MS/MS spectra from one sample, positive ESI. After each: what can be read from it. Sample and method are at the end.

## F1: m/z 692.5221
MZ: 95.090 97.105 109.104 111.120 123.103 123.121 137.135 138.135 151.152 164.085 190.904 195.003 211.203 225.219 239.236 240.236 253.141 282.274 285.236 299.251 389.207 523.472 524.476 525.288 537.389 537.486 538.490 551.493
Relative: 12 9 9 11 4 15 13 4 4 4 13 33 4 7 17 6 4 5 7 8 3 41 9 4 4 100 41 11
ion: - - - - - - - - - - - - - - [C16H31O+] - - - - - - [C33H63O4+] - - - [C34H65O4+] - -
ID: A weak lead: PE 32:0, C37H74NO8P, [M+H]+. Estimated probability 0.52. RT 543 s.

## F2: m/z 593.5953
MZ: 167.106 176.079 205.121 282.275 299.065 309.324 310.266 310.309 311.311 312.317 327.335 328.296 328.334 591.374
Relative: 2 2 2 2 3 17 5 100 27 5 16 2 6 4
ion: - - - - - - - [C20H40NO+] - - [C20H43N2O+] - - -
ID: [M+H]+ of C38H76N2O2; a weak lead is CCCCCCCCCCCCCCCCCC(=O)NCCNC(=O)CCCCCCCCCCCCCCCCC or something close to it. A better scan would help confirm this. Estimated probability 0.61. RT 572 s.
Candidates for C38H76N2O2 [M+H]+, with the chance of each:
  CCCCCCCCCCCCCCCCCC(=O)NCCNC(=O)CCCCCCCCCCCCCCCCC (0.61)
  N-(2-aminoethyl)-N-octadecanoyloctadecanamide, CCCCCCCCCCCCCCCCCC(=O)N(CCN)C(=O)CCCCCCCCCCCCCCCCC (0.04)
  something else (0.35)

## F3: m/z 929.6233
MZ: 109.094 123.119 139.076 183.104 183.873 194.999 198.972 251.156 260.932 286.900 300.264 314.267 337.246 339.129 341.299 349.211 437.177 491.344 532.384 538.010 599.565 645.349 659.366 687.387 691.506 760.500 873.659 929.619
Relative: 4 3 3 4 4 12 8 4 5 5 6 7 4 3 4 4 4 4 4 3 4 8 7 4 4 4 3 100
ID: Tentative composition C52H91NaO10P+. RT 573 s.

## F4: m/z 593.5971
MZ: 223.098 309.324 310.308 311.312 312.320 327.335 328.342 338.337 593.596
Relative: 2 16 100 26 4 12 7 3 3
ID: Ion formula C38H77N2O2+; adduct and structure open. A better scan would help confirm this. RT 573 s.

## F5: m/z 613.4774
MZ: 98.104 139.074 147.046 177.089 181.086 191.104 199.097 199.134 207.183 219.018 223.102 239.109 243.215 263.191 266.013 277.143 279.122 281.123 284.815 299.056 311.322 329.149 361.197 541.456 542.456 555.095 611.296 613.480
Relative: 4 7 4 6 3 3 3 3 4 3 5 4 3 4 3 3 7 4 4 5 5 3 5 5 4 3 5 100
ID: Tentative composition C37H66NaO5+. Another ion of the same compound would help confirm this. RT 576 s.

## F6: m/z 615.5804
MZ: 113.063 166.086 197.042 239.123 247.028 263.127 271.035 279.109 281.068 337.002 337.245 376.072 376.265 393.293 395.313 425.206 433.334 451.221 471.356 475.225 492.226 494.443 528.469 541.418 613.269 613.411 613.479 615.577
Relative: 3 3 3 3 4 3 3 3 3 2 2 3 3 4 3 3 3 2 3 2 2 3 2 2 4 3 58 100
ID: Ion formula C38H76N2NaO2+; adduct and structure open. Another ion of the same compound would help confirm this. RT 577 s.

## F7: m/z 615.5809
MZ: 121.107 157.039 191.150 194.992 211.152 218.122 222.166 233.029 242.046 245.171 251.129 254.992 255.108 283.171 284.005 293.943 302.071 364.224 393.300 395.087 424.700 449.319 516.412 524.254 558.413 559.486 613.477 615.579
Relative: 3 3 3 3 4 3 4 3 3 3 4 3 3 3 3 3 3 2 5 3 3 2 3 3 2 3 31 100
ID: Ion formula C38H76N2NaO2+; adduct and structure open. Another ion of the same compound would help confirm this. RT 578 s.

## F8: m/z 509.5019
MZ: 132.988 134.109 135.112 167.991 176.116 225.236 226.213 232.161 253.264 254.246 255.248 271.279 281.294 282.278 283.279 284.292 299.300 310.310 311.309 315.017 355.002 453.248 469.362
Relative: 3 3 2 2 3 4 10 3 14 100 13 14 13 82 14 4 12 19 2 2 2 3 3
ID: Ion formula C32H65N2O2+; adduct and structure open. A better scan would help confirm this. RT 580 s.

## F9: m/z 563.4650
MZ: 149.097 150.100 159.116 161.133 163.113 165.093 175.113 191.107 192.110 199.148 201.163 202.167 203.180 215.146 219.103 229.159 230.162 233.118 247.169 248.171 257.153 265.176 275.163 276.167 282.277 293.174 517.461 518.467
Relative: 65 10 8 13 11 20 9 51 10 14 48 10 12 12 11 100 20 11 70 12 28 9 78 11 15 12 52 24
ion: [C10H13O+] - [C12H15+] [C12H17+] [C11H15O+] [C10H13O2+] [C12H15O+] [C12H15O2+] - [C15H19+] [C15H21+] - [C15H23+] [C15H19O+] [C13H15O3+] [C16H21O+] - [C14H17O3+] [C16H23O2+] - [C17H21O2+] - [C17H23O3+] - - [C17H25O4+] [C34H61O3+ (loss of CH2O2)] -
ID: C35H63O5+; most likely C35H62O5 as [M+H]+. No structure assigned. Estimated probability 0.87. RT 586 s.

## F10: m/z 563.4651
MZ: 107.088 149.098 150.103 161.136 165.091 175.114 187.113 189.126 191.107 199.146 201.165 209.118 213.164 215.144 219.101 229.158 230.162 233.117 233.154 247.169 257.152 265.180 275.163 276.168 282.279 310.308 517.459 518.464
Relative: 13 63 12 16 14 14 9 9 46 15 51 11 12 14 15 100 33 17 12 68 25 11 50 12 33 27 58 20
ion: - [C10H13O+] - - [C10H13O2+] - [C13H15O+] - [C12H15O2+] - [C15H21+] [C12H17O3+] [C16H21+] [C15H19O+] [C13H15O3+] [C16H21O+] - [C14H17O3+] [C15H21O2+] [C16H23O2+] [C17H21O2+] [C16H25O3+] [C17H23O3+] - - - [C34H61O3+ (loss of CH2O2)] -
ID: C35H63O5+; most likely C35H62O5 as [M+H]+. No structure assigned. Estimated probability 0.86. RT 587 s.

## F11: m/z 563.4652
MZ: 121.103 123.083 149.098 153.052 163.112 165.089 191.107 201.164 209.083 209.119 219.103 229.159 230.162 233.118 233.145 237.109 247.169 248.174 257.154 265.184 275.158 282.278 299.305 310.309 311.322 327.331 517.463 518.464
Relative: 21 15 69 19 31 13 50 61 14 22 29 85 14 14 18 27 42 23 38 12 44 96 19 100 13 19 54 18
ion: - - [C10H13O+] - [C11H15O+] - [C12H15O2+] [C15H21+] [C11H13O4+] [C12H17O3+] [C13H15O3+] [C16H21O+] - [C14H17O3+] - - [C16H23O2+] - [C17H21O2+] - - - - - - - [C34H61O3+ (loss of CH2O2)] -
ID: C35H63O5+; most likely C35H62O5 as [M+H]+. No structure assigned. A better scan would help confirm this. Estimated probability 0.81. RT 588 s.

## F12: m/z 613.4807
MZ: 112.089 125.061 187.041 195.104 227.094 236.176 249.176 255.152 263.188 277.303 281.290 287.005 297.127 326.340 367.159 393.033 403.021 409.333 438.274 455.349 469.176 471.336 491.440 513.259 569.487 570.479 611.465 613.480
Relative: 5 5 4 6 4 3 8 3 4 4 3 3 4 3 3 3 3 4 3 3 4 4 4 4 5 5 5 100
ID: Tentative composition C37H66NaO5+. Another ion of the same compound would help confirm this. RT 593 s.

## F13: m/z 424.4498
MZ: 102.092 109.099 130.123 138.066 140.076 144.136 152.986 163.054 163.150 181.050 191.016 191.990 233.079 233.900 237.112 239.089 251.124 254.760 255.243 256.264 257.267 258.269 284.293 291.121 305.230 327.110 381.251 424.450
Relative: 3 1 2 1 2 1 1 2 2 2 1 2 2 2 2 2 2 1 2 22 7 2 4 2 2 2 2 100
ion: [C5H12NO+] - [C7H16NO+] - - - - - - - - - - - - - - - - [C16H34NO+] - - [C18H38NO+] - - - - [C28H58NO+ precursor]
ID: Likely N-dodecylhexadecanamide, CCCCCCCCCCCCCCCC(=O)NCCCCCCCCCCCC or a close isomer (C28H57NO, [M+H]+). Class: Fatty Acyls. Estimated probability 0.72. RT 594 s.
Candidates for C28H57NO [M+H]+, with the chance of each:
  N-dodecylhexadecanamide, CCCCCCCCCCCCCCCC(=O)NCCCCCCCCCCCC (0.72)
  something else (0.28)

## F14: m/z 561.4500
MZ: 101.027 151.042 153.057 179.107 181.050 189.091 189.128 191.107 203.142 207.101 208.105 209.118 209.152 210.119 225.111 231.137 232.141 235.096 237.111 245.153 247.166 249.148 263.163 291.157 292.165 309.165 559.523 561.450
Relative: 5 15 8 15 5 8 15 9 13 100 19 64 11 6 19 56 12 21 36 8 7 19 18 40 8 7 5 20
ion: - - - [C11H15O2+] [C9H9O4+] [C12H13O2+] [C13H17O+] [C12H15O2+] [C14H19O+] [C12H15O3+] - [C12H17O3+] - - [C12H17O4+] [C15H19O2+] - [C13H15O4+] [C13H17O4+] [C16H21O2+] - [C15H21O3+] [C16H23O3+] - - - - [C35H61O5+ precursor]
ID: C35H61O5+; most likely C35H60O5 as [M+H]+. No structure assigned. Estimated probability 0.80. RT 598 s.

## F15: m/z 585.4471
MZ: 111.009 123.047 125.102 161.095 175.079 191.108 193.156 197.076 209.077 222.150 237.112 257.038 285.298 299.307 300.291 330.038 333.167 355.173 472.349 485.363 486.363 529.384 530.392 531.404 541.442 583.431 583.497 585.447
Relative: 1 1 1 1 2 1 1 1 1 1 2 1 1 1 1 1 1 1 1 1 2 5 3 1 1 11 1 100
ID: Tentative composition C35H62NaO5+. Another ion of the same compound would help confirm this. RT 598 s.

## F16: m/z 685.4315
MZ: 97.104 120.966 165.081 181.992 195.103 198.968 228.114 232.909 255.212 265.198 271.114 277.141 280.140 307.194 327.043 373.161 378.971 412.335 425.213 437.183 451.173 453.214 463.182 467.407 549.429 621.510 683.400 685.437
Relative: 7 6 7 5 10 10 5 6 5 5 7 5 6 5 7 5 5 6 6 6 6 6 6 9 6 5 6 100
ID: Tentative composition C42H63NaO4P+. Another ion of the same compound would help confirm this. RT 611 s.

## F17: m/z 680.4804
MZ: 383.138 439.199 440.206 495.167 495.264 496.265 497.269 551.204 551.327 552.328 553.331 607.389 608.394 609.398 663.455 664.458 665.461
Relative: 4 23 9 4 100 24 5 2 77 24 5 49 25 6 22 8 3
ion: - - - - [C30H40O4P+] - - - [C34H48O4P+] - - [C38H56O4P+ (loss of C4H11N)] - - [C42H64O4P+ (loss of NH3)] - -
ID: Likely Tris(2,4-di-tert-butylphenyl)phosphate, CC(C)(C)c1ccc(OP(=O)(Oc2ccc(C(C)(C)C)cc2C(C)(C)C)Oc2ccc(C(C)(C)C)cc2C(C)(C)C)c(C(C)(C)C)c1 (C42H63O4P, [M+NH4]+). Class: Organic phosphoric acids and derivatives. Estimated probability 0.80. RT 615 s.
Candidates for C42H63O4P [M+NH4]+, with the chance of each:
  Tris(2,4-di-tert-butylphenyl)phosphate, CC(C)(C)c1ccc(OP(=O)(Oc2ccc(C(C)(C)C)cc2C(C)(C)C)Oc2ccc(C(C)(C)C)cc2C(C)(C)C)c(C(C)(C)C)c1 (0.80)
  something else (0.20)

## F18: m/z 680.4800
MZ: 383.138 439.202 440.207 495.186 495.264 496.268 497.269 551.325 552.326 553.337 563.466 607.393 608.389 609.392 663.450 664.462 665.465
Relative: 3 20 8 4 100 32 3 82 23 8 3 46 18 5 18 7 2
ion: - [C26H32O4P+] - - [C30H40O4P+] - - [C34H48O4P+] - - - [C38H56O4P+ (loss of C4H11N)] [C37H55NO4P+ (loss of C5H12)] - [C42H64O4P+ (loss of NH3)] - -
ID: Likely Tris(2,4-di-tert-butylphenyl)phosphate, CC(C)(C)c1ccc(OP(=O)(Oc2ccc(C(C)(C)C)cc2C(C)(C)C)Oc2ccc(C(C)(C)C)cc2C(C)(C)C)c(C(C)(C)C)c1 (C42H63O4P, [M+NH4]+). Class: Organic phosphoric acids and derivatives. Estimated probability 0.80. RT 617 s.
Candidates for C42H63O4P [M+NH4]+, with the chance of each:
  Tris(2,4-di-tert-butylphenyl)phosphate, CC(C)(C)c1ccc(OP(=O)(Oc2ccc(C(C)(C)C)cc2C(C)(C)C)Oc2ccc(C(C)(C)C)cc2C(C)(C)C)c(C(C)(C)C)c1 (0.80)
  something else (0.20)

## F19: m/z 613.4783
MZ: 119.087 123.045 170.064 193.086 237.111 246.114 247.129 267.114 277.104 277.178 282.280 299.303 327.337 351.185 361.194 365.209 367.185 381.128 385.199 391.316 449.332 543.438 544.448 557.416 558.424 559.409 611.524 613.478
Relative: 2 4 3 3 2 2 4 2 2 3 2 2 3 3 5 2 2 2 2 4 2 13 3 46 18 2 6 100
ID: Losses from the precursor: C4H8 to 557.416. Candidate ion formulas, none certain: C34H65N2O7+, score 0.17. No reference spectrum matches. RT 618 s.

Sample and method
Source: Bacillus subtilis
Mass spectrometer: maXis
Strain: EA-CB0015
Genotype: morphotype S
Study: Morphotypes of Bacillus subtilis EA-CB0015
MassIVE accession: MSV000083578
